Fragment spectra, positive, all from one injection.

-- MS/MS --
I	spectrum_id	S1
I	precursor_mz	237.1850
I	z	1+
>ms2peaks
[67.0546, 7] = C5H7+ (C10H18O2 lost)
[81.0702, 27] = C6H9+ (C9H16O2 lost)
[83.0857, 12] = C6H11+ (C9H14O2 lost)
[93.0703, 8] = C7H9+ (C8H16O2 lost)
[95.0856, 100] = C7H11+ (C8H14O2 lost)
[107.0857, 9] = C8H11+ (C7H14O2 lost)
[109.1011, 68] = C8H13+ (C7H12O2 lost)
[121.1013, 38] = C9H13+ (C6H12O2 lost)
[123.1169, 28] = C9H15+ (C6H10O2 lost)
[137.1328, 8] = C10H17+ (C5H8O2 lost)
[162.0922, 7]
[177.1638, 8] = C13H21+ (C2H4O2 lost)
[213.9221, 8]
[237.1848, 52] = C15H25O2+ precursor
ID: C15H25O2+; most likely C15H24O2 as [M+H]+. No structure assigned. Observed at 3.3 min.

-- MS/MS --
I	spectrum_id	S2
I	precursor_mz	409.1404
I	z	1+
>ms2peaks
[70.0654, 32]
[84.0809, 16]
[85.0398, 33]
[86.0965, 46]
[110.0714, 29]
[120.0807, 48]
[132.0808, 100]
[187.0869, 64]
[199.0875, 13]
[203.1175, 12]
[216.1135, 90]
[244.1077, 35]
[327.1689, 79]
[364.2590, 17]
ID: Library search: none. No formula scored well. Small ions: 132.0808 C9H10N+, 120.0807 C8H10N+, 86.0965 C5H12N+, 85.0398 C3H5N2O+, 84.0809 C5H10N+, 70.0654 C4H8N+. Often a marker: 120.0807 (phenylalanine immonium), 86.0965 (leucine or isoleucine immonium), 84.0809 (lysine or pipecolate immonium); isomers are possible. Observed at 3.3 min.

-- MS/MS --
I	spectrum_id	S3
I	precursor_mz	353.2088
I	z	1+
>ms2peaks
[85.0649, 6] = C5H9O+
[95.0857, 12] = C7H11+
[110.0600, 13] = C6H8NO+
[110.0966, 6] = C7H12N+
[138.0916, 29] = C8H12NO+
[140.1071, 16] = C8H14NO+
[170.1178, 100] = C9H16NO2+ (C9H13NO3 lost)
[182.0812, 6] = C9H12NO3+ (C9H17NO2 lost)
[184.0968, 14] = C9H14NO3+ (C9H15NO2 lost)
[196.0969, 16] = C10H14NO3+ (C8H15NO2 lost)
[210.1116, 12] = C11H16NO3+ (C7H13NO2 lost)
[273.1106, 11]
[335.1974, 12] = C18H27N2O4+ (H2O lost)
[353.2062, 25] = C18H29N2O5+ precursor
ID: Tentative composition C18H29N2O5+. A better scan would help confirm this. Observed at 3.3 min.

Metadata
Organism or sample type: Rattus norvegicus
Mass spectrometer: maXis
Study design: Fecal metabolomics of male F344 rats fed a control diet or a prebiotic Test diet, sampled at postnatal days 70 and 91. Some rats were exposed to inescapable tail shock stress before the second sampling. The study asks whether diet and stress change the fecal metabolome.
Run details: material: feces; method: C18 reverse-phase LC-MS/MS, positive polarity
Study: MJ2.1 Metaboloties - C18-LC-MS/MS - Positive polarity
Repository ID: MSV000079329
